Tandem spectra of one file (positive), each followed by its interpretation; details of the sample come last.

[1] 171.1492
89.0714; 1.00 = C3H9N2O+ / 72.0450; 0.92 = C3H6NO+ / 171.1492; 0.86 = C9H19N2O+ precursor / 83.0861; 0.29 = C6H11+ / 100.1124; 0.16 = C6H14N+ / 55.0549; 0.13 = C4H7+ /
156.0938; 0.04 / 147.9447; 0.04 / 69.0705; 0.04 = C5H9+ / 86.0968; 0.03 / 72.0811; 0.02
-> C9H19N2O+; most likely C9H18N2O as [M+H]+. No structure assigned. (p = 0.89). Observed at 351 s.
Chance of each structure for C9H18N2O [M+H]+: 3-Cyclohexyl-1,1-dimethylurea, CN(C)C(=O)NC1CCCCC1 (28%); not listed (72%)

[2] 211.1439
98.9845; 1.00 / 211.1446; 0.96 = C11H19N2O2+ precursor / 86.0969; 0.81 = C5H12N+ / 70.0657; 0.53 = C4H8N+ / 98.0603; 0.27 = C5H8NO+ / 183.1492; 0.19 = C10H19N2O+ /
138.1277; 0.11 = C9H16N+ / 153.0914; 0.08 = C9H13O2+ / 123.0806; 0.07 = C8H11O+ / 57.0705; 0.07 = C4H9+ / 114.0916; 0.07 = C6H12NO+ / 155.1547; 0.06 = C9H19N2+ /
69.0704; 0.06 = C5H9+ / 109.1016; 0.05 = C8H13+
-> Composition C11H19N2O2+; not identified further. Class: Carboxylic acids and derivatives. (p = 1.00). Observed at 336 s.

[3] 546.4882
546.4882; 1.00 = C35H64NO3+ precursor / 528.4788; 0.28 = C35H62NO2+ / 60.0450; 0.18 = C2H6NO+ / 224.8288; 0.16 / 95.0857; 0.10 = C7H11+ / 510.4610; 0.07 /
121.1016; 0.06 = C9H13+ / 112.8681; 0.06 / 322.2821; 0.06 / 216.9244; 0.06 / 183.8611; 0.05 / 60.0676; 0.05
-> Likely the lipid Cer 35:4;O2 (C35H63NO3, [M+H]+). (p = 0.72). Observed at 334 s.

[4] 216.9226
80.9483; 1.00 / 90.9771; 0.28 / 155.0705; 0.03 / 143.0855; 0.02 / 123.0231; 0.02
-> Reads as inorganic or metal-containing ion. (p = 0.65). Observed at 359 s.

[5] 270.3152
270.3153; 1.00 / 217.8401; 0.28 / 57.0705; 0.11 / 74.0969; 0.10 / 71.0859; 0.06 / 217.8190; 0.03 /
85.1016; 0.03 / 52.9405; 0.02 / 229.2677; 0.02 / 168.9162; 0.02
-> Composition C18H40N+; not identified further. Observed at 362 s.

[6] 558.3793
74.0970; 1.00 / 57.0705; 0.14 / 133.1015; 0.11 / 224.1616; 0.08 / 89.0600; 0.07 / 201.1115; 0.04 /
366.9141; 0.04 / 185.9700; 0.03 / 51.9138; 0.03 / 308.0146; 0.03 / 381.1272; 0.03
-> By mass alone: 133.1015 C10H13+, 89.0600 C4H9O2+, 74.0970 C4H12N+. Formula: undetermined. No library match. Observed at 355 s.

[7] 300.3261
300.3254; 1.00 = C19H42NO+ precursor / 217.9220; 0.56 / 244.2633; 0.54 = C15H34NO+ / 62.0605; 0.19 = C2H8NO+ / 57.0705; 0.16 = C4H9+ / 71.0860; 0.13 = C5H11+ /
217.8958; 0.12
-> Best ion formula, uncertain: C19H42NO+. (p = 0.71). Observed at 335 s.
Chance of each structure for C19H41NO [M+H]+: 2-(heptadecan-2-ylamino)ethanol, CCCCCCCCCCCCCCCC(C)NCCO (17%); not listed (83%)

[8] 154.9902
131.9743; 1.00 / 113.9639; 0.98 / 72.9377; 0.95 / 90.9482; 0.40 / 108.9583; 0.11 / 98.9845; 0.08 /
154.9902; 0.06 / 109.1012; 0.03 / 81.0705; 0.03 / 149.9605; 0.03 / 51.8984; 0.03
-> Reads as inorganic or metal-containing ion. (p = 0.80). Observed at 339 s.

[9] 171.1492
89.0714; 1.00 = C3H9N2O+ / 72.0450; 0.95 = C3H6NO+ / 171.1492; 0.87 = C9H19N2O+ precursor / 83.0860; 0.26 = C6H11+ / 55.0549; 0.12 = C4H7+ / 100.1124; 0.09 = C6H14N+ /
114.0909; 0.03 / 69.0704; 0.03 / 86.0964; 0.03 / 72.0814; 0.02
-> C9H19N2O+; most likely C9H18N2O as [M+H]+. No structure assigned. (p = 0.90). Observed at 346 s.
Chance of each structure for C9H18N2O [M+H]+: 3-Cyclohexyl-1,1-dimethylurea, CN(C)C(=O)NC1CCCCC1 (28%); not listed (72%)

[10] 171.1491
89.0714; 1.00 = C3H9N2O+ / 72.0450; 0.88 = C3H6NO+ / 171.1493; 0.84 = C9H19N2O+ precursor / 100.1125; 0.27 = C6H14N+ / 83.0861; 0.25 = C6H11+ / 55.0548; 0.09 = C4H7+ /
86.0968; 0.04 = C5H12N+ / 126.0918; 0.03 / 50.9668; 0.02
-> C9H19N2O+; most likely C9H18N2O as [M+H]+. No structure assigned. (p = 0.89). Observed at 357 s.
Chance of each structure for C9H18N2O [M+H]+: 3-Cyclohexyl-1,1-dimethylurea, CN(C)C(=O)NC1CCCCC1 (28%); not listed (72%)

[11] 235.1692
235.1690; 1.00 = C15H23O2+ precursor / 179.1066; 0.37 = C11H15O2+ (piece *c1cc(C=O)cc(C(C)(C)C)c1O) / 57.0705; 0.36 = C4H9+ (piece *C(C)(C)C) / 133.0648; 0.12 = C9H9O+ / 219.8493; 0.04 / 219.8753; 0.02 /
81.0702; 0.02 = C6H9+ / 95.0861; 0.02 = C7H11+ / 123.0443; 0.01 / 121.1005; 0.01 / 105.0701; 0.01 / 54.0048; 0.01 /
217.1950; 0.01
-> Likely 3,5-Ditert-butyl-4-hydroxybenzaldehyde, CC(C)(C)c1cc(C=O)cc(C(C)(C)C)c1O (C15H22O2, [M+H]+). (p = 0.86). Observed at 341 s.
Chance of each structure for C15H22O2 [M+H]+: 3,5-Ditert-butyl-4-hydroxybenzaldehyde, CC(C)(C)c1cc(C=O)cc(C(C)(C)C)c1O (86%); 3,5-Di-tert-butylsalicylaldehyde, CC(C)(C)c1cc(C=O)c(O)c(C(C)(C)C)c1 (6%); not listed (8%)

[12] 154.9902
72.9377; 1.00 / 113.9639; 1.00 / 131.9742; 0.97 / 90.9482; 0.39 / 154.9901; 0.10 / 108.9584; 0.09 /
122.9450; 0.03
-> Reads as inorganic or metal-containing ion. (p = 0.80). Observed at 351 s.

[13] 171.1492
89.0714; 1.00 = C3H9N2O+ / 72.0449; 0.94 = C3H6NO+ / 171.1490; 0.83 = C9H19N2O+ precursor / 83.0860; 0.29 = C6H11+ / 55.0550; 0.12 = C4H7+ / 156.0930; 0.06 /
100.1122; 0.05 = C6H14N+ / 72.0810; 0.03 / 86.0968; 0.03 / 126.0906; 0.02
-> C9H19N2O+; most likely C9H18N2O as [M+H]+. No structure assigned. (p = 0.90). Observed at 334 s.
Chance of each structure for C9H18N2O [M+H]+: 3-Cyclohexyl-1,1-dimethylurea, CN(C)C(=O)NC1CCCCC1 (28%); not listed (72%)

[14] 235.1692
235.1686; 1.00 = C15H23O2+ precursor / 179.1065; 0.50 = C11H15O2+ (piece *c1cc(C=O)cc(C(C)(C)C)c1O) / 57.0705; 0.39 = C4H9+ (piece *C(C)(C)C) / 224.8310; 0.11 / 123.0440; 0.09 = C7H7O2+ / 91.0997; 0.06
-> Likely 3,5-Ditert-butyl-4-hydroxybenzaldehyde, CC(C)(C)c1cc(C=O)cc(C(C)(C)C)c1O (C15H22O2, [M+H]+). (p = 0.88). Observed at 348 s.
Chance of each structure for C15H22O2 [M+H]+: 3,5-Ditert-butyl-4-hydroxybenzaldehyde, CC(C)(C)c1cc(C=O)cc(C(C)(C)C)c1O (88%); 3,5-Di-tert-butylsalicylaldehyde, CC(C)(C)c1cc(C=O)c(O)c(C(C)(C)C)c1 (6%); not listed (6%)

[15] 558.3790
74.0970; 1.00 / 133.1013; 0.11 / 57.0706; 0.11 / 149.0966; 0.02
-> Formula candidates: C33H52NO6+ (85% of fragment height). Assuming C33H52NO6+: assigned ions: 133.1013 C10H13+, 74.0970 C4H12N+, 57.0706 C4H9+. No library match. Observed at 350 s.

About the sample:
Species: Bacillus subtilis
Acquired on: Q Exactive HF
Preparation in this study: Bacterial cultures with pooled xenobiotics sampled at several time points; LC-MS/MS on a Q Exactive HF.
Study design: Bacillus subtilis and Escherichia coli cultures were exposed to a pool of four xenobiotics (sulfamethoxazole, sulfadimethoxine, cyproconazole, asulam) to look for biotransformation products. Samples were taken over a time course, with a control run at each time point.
Treatment: control (no xenobiotics)
Method: Q Exactive HF
Time: time point 6
Title: 20220524 ChemProp2 Xenobiotic Metabolism Experiment 2
Tags: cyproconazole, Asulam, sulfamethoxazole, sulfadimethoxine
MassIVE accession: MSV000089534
